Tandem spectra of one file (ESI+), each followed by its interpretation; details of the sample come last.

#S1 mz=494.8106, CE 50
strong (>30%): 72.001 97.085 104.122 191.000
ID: Reads as inorganic or metal-containing ion. A better scan would help confirm this. Confidence 0.78. tR 406 s.

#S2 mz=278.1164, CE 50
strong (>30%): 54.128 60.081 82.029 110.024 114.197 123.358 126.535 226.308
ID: Tentative composition C10H20N3O4S+. Much of the strong signal is not assigned to this ion. tR 406 s.

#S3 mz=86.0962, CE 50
strong (>30%): 44.049 [C2H6N+] 69.070 [C5H9+] 86.096 [C5H12N+ (precursor)]
medium (5-30%): 52.445 62.530 68.323
ID: Ion formula C5H12N+; adduct and structure open. Possibly formed in the source. Confidence 1.00. tR 406 s.

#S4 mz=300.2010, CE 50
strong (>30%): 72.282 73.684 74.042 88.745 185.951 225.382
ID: Tentative composition C12H30NO7+. This ion alone may not settle the call. Much of the strong signal is not assigned to this ion. tR 406 s.

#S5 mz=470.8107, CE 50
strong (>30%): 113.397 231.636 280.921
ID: Reads as inorganic or metal-containing ion. A better scan would help confirm this. Confidence 0.78. tR 406 s.

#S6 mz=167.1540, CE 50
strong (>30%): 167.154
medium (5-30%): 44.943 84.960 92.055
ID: Tentative composition C10H19N2+. tR 407 s.

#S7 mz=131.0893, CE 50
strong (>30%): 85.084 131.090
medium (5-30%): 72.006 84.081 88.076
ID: Ion formula C6H12NO2+; adduct and structure open. What was isolated is the M+1 isotope of that ion. tR 407 s.

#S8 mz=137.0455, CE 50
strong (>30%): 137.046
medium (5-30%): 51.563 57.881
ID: Tentative composition C5H5N4O+. A better scan would help confirm this. tR 407 s.

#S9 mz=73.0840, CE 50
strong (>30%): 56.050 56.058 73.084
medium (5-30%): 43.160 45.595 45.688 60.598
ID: Ion formula C4H10N+; adduct and structure open. What was isolated is the M+1 isotope of that ion. tR 407 s.

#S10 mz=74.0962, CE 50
strong (>30%): 74.096 [C4H12N+ (precursor)]
medium (5-30%): 46.065 [C2H8N+]
weak (<5%): 57.070 [C4H9+]
ID: Ion formula C4H12N+; adduct and structure open. Likely class: Organonitrogen compounds. Confidence 1.00. tR 408 s.

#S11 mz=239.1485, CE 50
strong (>30%): 89.060 [C4H9O2+]
medium (5-30%): 78.034 94.059 133.086 [C6H13O3+] 135.861
ID: [M+H]+ of C10H22O6; best candidate, uncertain: pentaethylene glycol, OCCOCCOCCOCCOCCO. Confidence 0.59. tR 408 s.
Ranked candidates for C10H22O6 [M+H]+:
0.59 pentaethylene glycol, OCCOCCOCCOCCOCCO
0.41 none of these

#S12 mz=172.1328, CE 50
strong (>30%): 67.054 [C5H7+] 109.101 [C8H13+] 113.137 126.101
ID: Ion formula C9H18NO2+; adduct and structure open. Likely class: Carboxylic acids and derivatives. Confidence 1.00. tR 408 s.

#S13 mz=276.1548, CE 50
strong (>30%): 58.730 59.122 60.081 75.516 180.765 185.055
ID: Ion C11H22N3O5+, likely [M+H]+ of C11H21N3O5; structure open. Much of the strong signal is not assigned to this ion. tR 408 s.

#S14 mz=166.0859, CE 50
strong (>30%): 120.081 [C8H10N+]
medium (5-30%): 106.175 113.966 124.685 127.734 132.921
ID: Ion C9H12NO2+, likely [M+H]+ of C9H11NO2; structure open. Confidence 0.85. tR 408 s.
Ranked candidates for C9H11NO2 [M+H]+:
0.14 Phenylalanine, NC(Cc1ccccc1)C(=O)O
0.86 none of these

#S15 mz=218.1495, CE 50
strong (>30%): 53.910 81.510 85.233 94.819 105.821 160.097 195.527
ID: Tentative composition C9H20N3O3+. A better scan would help confirm this. Much of the strong signal is not assigned to this ion. tR 408 s.

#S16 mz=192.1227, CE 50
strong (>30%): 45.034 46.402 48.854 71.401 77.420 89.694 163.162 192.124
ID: Ion formula C8H18NO4+; adduct and structure open. A better scan would help confirm this. Much of the strong signal is not assigned to this ion. tR 408 s.

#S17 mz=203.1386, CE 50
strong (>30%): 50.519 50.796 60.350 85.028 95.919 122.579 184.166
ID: Ion formula C9H19N2O3+; adduct and structure open. Much of the strong signal is not assigned to this ion. The spectrum may be mixed. tR 408 s.

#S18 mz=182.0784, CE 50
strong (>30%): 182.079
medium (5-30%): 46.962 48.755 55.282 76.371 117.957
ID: Ion formula C7H13NNaO3+; adduct and structure open. This ion alone may not settle the call. tR 408 s.

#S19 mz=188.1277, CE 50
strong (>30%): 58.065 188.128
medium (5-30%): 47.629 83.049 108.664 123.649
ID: Ion C9H18NO3+, likely [M+H]+ of C9H17NO3; structure open. tR 409 s.

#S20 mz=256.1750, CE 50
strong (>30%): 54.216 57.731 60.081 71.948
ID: Ion formula C10H26NO6+; adduct and structure open. This ion alone may not settle the call. Much of the strong signal is not assigned to this ion. tR 409 s.

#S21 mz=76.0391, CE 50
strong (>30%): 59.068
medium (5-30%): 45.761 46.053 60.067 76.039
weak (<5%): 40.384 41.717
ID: Tentative composition C2H6NO2+. The spectrum may be mixed. tR 409 s.

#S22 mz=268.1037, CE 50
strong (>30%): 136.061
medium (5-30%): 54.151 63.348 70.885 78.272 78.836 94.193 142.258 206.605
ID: Ion formula C10H14N5O4+; adduct and structure open. A better scan would help confirm this. Much of the strong signal is not assigned to this ion. tR 409 s.

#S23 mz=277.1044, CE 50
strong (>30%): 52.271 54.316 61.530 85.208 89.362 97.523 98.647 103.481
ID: Ion formula C10H22KO6+; adduct and structure open. This ion alone may not settle the call. Much of the strong signal is not assigned to this ion. tR 409 s.

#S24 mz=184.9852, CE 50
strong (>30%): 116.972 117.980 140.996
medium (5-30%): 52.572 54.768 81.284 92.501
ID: Reads as inorganic or metal-containing ion. A better scan would help confirm this. Confidence 0.78. tR 410 s.

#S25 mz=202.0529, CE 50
strong (>30%): 80.050 [C5H6N+] 123.011 [C3H7O3S+] 202.054 [C8H12NO3S+ (precursor)]
medium (5-30%): 81.881 110.094
ID: Ion C8H12NO3S+, likely [M+H]+ of C8H11NO3S; structure open. Confidence 0.72. tR 410 s.
Ranked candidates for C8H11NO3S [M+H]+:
0.16 3-pyridin-1-ium-1-ylpropane-1-sulfonic acid, O=S(=O)([O-])CCC[n+]1ccccc1
0.84 none of these

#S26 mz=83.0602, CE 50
strong (>30%): 42.034 [C2H4N+]
medium (5-30%): 83.060 [C4H7N2+ (precursor)]
weak (<5%): 58.424
ID: Ion formula C4H7N2+; adduct and structure open. A better scan would help confirm this. Confidence 0.98. tR 410 s.

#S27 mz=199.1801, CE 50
strong (>30%): 74.096 [C4H12N+]
medium (5-30%): 54.198 55.921 100.076 [C5H10NO+] 122.641
ID: Ion C11H23N2O+, likely [M+H]+ of C11H22N2O; structure open. Confidence 0.84. tR 410 s.
Ranked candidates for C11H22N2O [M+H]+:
0.41 3-cyclohexyl-1,1-diethylurea, CCN(CC)C(=O)NC1CCCCC1
0.59 none of these

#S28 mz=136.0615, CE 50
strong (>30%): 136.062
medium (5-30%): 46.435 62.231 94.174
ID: Tentative composition C5H6N5+. A better scan would help confirm this. tR 410 s.

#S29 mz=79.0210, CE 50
strong (>30%): 79.021 [C2H7OS+ (precursor)]
medium (5-30%): 61.011 [C2H5S+] 63.998
weak (<5%): 66.893
ID: Tentatively Dimethyl sulfoxide, C[S+](C)[O-] or a related isomer (C2H6OS, [M+H]+). Confidence 0.53. tR 411 s.
Ranked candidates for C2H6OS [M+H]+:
0.43 Dimethyl sulfoxide, C[S+](C)[O-]
0.10 1-sulfanylethanol, CC(O)S
0.08 2-Mercaptoethanol, OCCS
0.39 none of these

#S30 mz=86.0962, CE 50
strong (>30%): 44.049 [C2H6N+] 86.096 [C5H12N+ (precursor)]
medium (5-30%): 71.072
ID: Ion C5H12N+, likely [M+H]+ of C5H11N; structure open. A better scan would help confirm this. Confidence 0.77. tR 411 s.
Ranked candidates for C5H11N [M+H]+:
0.21 Piperidine, C1CCNCC1
0.03 Cyclopentylamine, NC1CCCC1
0.03 2-Methylpyrrolidine, CC1CCCN1
0.73 none of these

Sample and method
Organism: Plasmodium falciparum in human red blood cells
MS platform: Thermo Orbitrap Exploris 240
Health: infected
Time: 12 h
Dose: 41 µM
Material: red blood cells
Strain: PfD7-GFP
Sample: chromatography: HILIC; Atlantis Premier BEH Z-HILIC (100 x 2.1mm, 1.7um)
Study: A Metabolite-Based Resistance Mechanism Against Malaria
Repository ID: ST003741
